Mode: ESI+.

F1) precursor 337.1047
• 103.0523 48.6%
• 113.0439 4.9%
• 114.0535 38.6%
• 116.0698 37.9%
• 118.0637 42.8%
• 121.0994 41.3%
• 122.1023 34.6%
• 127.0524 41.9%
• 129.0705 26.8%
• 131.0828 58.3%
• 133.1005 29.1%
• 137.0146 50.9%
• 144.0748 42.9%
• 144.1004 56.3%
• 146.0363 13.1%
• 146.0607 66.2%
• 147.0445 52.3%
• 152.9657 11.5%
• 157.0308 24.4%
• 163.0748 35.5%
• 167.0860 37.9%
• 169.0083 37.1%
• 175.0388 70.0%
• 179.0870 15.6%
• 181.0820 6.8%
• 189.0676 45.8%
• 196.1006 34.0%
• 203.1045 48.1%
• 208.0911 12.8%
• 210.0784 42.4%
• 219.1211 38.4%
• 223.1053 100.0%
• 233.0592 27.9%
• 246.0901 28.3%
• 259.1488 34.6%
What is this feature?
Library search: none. Formula: undetermined. By mass alone: 144.0748 C5H10N3O2+, 129.0705 C10H9+, 116.0698 C5H10NO2+. Elutes at 3.9 min.

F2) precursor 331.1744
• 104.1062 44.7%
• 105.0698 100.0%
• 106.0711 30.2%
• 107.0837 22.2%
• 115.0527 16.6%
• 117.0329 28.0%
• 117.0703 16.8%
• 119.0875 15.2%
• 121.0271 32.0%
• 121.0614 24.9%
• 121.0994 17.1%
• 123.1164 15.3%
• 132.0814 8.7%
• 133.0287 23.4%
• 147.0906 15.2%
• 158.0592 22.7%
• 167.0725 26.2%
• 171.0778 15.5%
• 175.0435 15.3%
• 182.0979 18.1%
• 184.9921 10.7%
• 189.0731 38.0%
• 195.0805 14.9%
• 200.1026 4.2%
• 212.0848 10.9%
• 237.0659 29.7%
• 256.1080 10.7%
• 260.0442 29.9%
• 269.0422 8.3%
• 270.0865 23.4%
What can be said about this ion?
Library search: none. Formula: undetermined. By mass alone: 132.0814 C9H10N+, 123.1164 C9H15+, 117.0703 C9H9+, 105.0698 C8H9+, 104.1062 C5H14NO+. Elutes at 4.0 min.

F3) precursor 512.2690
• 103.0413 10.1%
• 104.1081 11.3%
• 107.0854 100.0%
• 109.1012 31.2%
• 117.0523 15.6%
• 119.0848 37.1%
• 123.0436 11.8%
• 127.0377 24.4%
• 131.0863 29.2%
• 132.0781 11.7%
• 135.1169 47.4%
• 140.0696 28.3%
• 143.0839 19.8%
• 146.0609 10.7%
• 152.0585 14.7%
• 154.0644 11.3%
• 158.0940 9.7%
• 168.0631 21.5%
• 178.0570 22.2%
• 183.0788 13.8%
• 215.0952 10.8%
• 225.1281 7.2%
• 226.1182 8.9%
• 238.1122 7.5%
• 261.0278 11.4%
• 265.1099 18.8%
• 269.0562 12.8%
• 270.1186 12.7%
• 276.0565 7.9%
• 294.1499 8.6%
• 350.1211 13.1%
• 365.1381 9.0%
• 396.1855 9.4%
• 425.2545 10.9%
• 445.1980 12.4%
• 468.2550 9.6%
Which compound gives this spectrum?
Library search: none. Formula: undetermined. By mass alone: 135.1169 C10H15+, 109.1012 C8H13+, 107.0854 C8H11+, 104.1081 C5H14NO+. Elutes at 3.8 min.

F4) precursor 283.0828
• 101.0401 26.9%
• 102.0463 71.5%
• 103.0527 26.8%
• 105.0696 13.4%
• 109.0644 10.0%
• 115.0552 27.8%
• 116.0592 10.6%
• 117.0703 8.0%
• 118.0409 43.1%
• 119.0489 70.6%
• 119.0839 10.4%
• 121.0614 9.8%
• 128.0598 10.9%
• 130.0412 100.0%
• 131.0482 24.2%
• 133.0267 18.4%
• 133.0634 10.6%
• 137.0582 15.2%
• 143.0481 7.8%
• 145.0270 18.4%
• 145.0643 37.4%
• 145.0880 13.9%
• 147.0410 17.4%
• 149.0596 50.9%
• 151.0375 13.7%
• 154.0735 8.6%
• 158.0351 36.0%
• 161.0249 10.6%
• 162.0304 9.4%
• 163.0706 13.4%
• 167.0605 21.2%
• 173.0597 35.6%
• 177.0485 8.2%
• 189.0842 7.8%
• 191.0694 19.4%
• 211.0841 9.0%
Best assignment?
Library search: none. Tentative formulas, best first: C14H11N4O3+ (95% of fragment height). By mass alone: 117.0703 C9H9+, 105.0696 C8H9+. Elutes at 4.0 min.

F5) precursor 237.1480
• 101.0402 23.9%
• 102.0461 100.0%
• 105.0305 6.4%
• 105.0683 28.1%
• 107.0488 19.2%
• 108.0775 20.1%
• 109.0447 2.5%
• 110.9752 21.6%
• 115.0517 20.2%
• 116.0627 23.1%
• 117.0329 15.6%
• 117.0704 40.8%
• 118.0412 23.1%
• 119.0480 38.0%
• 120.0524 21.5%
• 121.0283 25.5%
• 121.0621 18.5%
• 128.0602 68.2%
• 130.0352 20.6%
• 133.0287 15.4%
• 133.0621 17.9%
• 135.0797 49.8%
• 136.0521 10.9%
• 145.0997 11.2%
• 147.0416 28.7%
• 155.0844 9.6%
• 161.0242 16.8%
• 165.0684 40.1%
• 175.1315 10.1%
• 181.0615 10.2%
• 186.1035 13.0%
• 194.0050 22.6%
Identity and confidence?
Likely formula C14H20O3 ([M+H]+, ion C14H21O3+). Elutes at 4.0 min.
Peaks: 105.0683: C8H9+; 107.0488: C7H7O+; 117.0329: C8H5O+; 117.0704: C9H9+; 119.0480: C8H7O+; 121.0283: C7H5O2+; 135.0797: C9H11O+; 145.0997: C11H13+ (loss of C3H8O3); 155.0844: C12H11+ (loss of C2H10O3)

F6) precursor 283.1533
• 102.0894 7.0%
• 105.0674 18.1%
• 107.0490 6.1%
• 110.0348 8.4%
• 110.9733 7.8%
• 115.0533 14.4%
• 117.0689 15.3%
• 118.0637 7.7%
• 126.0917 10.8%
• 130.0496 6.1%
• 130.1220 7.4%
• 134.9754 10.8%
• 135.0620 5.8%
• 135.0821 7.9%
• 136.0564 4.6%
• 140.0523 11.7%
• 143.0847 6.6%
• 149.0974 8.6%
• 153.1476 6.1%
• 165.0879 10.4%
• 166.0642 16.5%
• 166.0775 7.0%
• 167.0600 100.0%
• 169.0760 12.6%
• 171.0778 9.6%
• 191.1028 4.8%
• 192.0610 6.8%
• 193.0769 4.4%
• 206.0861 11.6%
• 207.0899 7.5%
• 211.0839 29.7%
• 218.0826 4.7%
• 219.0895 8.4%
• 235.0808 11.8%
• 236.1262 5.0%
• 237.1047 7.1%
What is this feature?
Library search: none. Formula: undetermined. By mass alone: 126.0917 C7H12NO+. Elutes at 3.7 min.

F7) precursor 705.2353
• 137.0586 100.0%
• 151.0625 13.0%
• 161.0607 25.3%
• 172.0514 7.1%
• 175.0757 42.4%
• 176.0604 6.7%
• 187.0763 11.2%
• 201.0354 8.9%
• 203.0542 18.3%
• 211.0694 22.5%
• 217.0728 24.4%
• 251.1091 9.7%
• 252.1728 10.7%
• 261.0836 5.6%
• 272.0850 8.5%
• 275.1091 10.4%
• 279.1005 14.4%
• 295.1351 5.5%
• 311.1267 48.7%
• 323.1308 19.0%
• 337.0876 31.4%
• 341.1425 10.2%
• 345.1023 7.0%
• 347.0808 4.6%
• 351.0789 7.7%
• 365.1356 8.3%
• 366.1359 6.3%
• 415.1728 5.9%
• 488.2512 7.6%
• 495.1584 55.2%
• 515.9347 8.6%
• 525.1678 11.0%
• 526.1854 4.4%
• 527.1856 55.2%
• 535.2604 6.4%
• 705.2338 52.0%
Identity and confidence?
Tentatively COc1cc(C2Oc3c(OC)cc(C=CCOC4OC(CO)C(O)C(O)C4O)cc3C2CO)ccc1OC1OC(CO)C(O)C(O)C1O or a related isomer (C32H42O16, [M+Na]+). Elutes at 3.8 min.
Structure candidates for C32H42O16 [M+Na]+, most likely first: 18% COc1cc(C2Oc3c(OC)cc(C=CCOC4OC(CO)C(O)C(O)C4O)cc3C2CO)ccc1OC1OC(CO)C(O)C(O)C1O; 5% COc1ccc(C2Oc3c(OC)cc(C=CCOC4OC(CO)C(O)C(O)C4O)cc3C2CO)cc1OC1OC(CO)C(O)C(O)C1O; 3% COc1cc(C2Oc3c(OC)cc(C=CCOC4OC(CO)C(O)C(O)C4O)cc3C2COC2OC(CO)C(O)C(O)C2O)ccc1O (in silico); 74% none of these
Peaks: 137.0586: C8H9O2+; 175.0757: C11H11O2+; 187.0763: C12H11O2+; 201.0354: C6H10NaO6+; 203.0542: C8H11O6+; 295.1351: C12H23O8+; 341.1425: C13H25O10+; 345.1023: C11H21O12+; 495.1584: C25H28NaO9+; 525.1678: C26H30NaO10+; 705.2338: precursor

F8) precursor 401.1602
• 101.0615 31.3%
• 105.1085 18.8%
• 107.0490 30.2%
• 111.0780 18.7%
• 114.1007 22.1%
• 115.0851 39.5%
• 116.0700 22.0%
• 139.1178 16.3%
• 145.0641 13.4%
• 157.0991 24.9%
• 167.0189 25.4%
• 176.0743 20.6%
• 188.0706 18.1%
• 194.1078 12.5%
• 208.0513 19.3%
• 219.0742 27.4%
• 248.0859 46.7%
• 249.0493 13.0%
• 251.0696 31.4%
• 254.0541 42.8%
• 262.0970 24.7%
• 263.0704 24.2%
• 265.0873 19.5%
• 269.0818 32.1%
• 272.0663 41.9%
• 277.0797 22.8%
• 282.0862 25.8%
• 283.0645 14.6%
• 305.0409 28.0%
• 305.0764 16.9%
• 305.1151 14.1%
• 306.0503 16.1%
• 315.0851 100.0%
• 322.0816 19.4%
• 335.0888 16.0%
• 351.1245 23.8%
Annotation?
Tentative composition C22H25O7+. Elutes at 4.2 min.
Peaks: 107.0490: C7H7O+; 145.0641: C10H9O+; 167.0189: C4H7O7+; 251.0696: C16H11O3+; 265.0873: C17H13O3+; 269.0818: C16H13O4+; 305.1151: C20H17O3+ (loss of C2H8O4); 315.0851: C17H15O6+ (loss of C5H10O); 335.0888: C20H15O5+ (loss of C2H10O2); 351.1245: C21H19O5+ (loss of CH6O2)

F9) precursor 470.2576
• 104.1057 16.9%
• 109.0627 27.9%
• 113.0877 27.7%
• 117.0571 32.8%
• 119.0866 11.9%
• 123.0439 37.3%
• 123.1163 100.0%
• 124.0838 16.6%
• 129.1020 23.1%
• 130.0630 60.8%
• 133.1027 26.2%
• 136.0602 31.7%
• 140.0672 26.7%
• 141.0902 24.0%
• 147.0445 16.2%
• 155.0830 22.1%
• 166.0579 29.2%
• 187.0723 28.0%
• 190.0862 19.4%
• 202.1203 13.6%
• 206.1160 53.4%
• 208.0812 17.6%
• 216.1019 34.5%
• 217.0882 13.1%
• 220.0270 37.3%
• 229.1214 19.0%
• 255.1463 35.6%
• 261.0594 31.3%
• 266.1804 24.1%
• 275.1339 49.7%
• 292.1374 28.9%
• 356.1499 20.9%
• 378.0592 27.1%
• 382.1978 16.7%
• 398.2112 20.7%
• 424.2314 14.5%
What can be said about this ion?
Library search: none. Formula: undetermined. By mass alone: 123.1163 C9H15+, 104.1057 C5H14NO+. Elutes at 4.2 min.

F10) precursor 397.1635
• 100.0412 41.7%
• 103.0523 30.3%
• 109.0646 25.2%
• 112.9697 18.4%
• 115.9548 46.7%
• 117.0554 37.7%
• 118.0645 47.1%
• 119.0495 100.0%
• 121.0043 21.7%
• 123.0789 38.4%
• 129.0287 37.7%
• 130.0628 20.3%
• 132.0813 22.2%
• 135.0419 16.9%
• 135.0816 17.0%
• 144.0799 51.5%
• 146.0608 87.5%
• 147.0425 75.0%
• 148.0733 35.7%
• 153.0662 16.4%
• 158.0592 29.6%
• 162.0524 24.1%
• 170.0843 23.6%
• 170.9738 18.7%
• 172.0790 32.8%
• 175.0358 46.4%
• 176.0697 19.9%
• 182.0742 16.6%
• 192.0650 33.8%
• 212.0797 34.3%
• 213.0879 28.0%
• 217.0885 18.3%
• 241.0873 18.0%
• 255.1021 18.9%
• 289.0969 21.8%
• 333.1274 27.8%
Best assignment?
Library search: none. Tentative formulas, best first: C15H29N2O8S+ (91% of fragment height). By mass alone: 132.0813 C9H10N+, 118.0645 C8H8N+. Elutes at 4.2 min.

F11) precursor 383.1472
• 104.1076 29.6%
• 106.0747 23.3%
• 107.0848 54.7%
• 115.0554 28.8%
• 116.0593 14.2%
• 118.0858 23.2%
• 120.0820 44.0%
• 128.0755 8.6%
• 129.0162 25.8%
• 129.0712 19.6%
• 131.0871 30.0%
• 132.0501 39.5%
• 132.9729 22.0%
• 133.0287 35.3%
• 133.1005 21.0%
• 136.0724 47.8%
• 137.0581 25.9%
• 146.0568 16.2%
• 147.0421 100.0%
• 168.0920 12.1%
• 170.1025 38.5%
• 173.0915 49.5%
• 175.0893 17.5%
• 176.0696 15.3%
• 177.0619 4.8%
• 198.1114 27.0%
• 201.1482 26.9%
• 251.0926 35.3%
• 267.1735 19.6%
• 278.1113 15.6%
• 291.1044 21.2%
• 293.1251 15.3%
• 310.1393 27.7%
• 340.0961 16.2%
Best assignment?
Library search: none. Formula: undetermined. By mass alone: 118.0858 C5H12NO2+, 104.1076 C5H14NO+. Elutes at 3.8 min.

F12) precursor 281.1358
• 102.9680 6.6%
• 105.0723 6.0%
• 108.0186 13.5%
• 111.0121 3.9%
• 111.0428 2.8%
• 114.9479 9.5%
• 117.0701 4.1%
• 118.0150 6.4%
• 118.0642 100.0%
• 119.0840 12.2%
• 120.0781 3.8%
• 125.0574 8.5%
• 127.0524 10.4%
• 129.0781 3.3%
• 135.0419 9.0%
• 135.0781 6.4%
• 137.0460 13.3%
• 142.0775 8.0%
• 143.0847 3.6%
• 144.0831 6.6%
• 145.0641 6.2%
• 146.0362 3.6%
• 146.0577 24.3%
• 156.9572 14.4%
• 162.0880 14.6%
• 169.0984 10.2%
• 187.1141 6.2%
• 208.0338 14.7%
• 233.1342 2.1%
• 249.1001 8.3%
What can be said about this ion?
Tentative composition C15H21O5+. This spectrum alone may not be enough to confirm it. Much of the strong signal is not assigned to this ion. Elutes at 3.7 min.

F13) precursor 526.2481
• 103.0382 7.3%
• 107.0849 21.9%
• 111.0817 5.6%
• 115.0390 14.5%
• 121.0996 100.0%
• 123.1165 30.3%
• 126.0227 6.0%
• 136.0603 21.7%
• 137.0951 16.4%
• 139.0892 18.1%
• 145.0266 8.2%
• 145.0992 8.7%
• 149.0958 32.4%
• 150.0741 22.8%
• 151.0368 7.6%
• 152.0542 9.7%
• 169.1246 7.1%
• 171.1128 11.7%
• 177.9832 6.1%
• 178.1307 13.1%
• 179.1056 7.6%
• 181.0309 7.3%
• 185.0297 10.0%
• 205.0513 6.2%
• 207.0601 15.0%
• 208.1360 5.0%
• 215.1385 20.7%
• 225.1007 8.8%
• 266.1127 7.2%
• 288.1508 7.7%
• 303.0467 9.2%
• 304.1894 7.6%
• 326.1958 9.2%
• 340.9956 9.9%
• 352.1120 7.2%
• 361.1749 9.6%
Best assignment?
Tentative composition C22H40NO13+. Elutes at 3.7 min.
Peaks: 103.0382: C4H7O3+; 107.0849: C8H11+; 115.0390: C5H7O3+; 123.1165: C9H15+; 137.0951: C9H13O+; 145.0266: C9H5O2+; 149.0958: C10H13O+; 150.0741: C5H12NO4+; 152.0542: C4H10NO5+; 179.1056: C11H15O2+; 185.0297: C4H9O8+; 326.1958: C17H28NO5+

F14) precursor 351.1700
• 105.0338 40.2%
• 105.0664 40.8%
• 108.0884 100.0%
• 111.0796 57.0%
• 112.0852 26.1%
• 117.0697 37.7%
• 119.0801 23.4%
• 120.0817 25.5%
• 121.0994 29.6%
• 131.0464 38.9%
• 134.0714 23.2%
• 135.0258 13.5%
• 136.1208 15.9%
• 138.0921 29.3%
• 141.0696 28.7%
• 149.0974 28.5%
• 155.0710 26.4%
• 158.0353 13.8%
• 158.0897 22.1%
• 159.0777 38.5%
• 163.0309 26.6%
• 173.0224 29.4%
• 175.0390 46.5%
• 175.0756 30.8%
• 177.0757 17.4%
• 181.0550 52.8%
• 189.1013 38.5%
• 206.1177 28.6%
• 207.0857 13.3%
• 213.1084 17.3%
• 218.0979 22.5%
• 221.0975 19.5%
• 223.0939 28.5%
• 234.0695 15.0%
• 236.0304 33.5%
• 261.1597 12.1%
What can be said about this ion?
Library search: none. Formula: undetermined. By mass alone: 141.0696 C11H9+, 138.0921 C8H12NO+, 119.0801 C4H11N2O2+, 117.0697 C9H9+. Elutes at 4.0 min.

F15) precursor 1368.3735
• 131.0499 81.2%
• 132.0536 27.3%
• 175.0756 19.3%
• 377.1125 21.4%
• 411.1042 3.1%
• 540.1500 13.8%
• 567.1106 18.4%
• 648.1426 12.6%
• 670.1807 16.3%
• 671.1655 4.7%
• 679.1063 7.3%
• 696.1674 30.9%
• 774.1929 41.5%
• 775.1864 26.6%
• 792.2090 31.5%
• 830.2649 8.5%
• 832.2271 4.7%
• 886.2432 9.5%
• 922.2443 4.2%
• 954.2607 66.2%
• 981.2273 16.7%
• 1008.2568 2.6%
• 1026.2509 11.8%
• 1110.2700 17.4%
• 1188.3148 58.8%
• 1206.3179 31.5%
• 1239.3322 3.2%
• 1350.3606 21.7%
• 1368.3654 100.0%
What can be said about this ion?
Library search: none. Formula: undetermined. Neutral losses: H2O to 1350.3606, C6H10O5 to 1206.3179, C6H12O6 to 1188.3148. Elutes at 4.0 min.

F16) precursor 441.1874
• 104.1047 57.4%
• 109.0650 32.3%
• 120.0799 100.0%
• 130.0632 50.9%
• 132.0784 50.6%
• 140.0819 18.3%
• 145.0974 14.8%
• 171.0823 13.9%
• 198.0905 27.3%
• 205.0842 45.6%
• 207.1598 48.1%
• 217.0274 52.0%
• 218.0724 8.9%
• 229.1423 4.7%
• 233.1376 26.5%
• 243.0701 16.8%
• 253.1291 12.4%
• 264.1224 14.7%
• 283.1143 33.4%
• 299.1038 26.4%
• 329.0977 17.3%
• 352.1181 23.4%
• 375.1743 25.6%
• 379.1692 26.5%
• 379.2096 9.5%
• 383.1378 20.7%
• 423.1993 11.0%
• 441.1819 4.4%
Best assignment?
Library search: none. Formula: undetermined. Elutes at 4.2 min.

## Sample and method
Organism: Oldenlandia diffusa
MS platform: 6545 Q-TOF LC/MS
Study design: Herbal medicine extract of Oldenlandia diffusa (BHSSC) was prepared with 50% ethanol and profiled by LC-Q-TOF in positive ion mode. Five replicate data-dependent acquisition runs are provided with no comparison groups.
Preparation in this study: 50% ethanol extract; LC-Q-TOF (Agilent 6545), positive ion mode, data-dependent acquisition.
Material: herbal medicine (traditional Chinese medicine) extract
Extract: 50% ethanol
Dataset: TCM BHSSC 50% EtOH extract Positive ion data
Keywords: TCM, 50% EtOH extract
Repository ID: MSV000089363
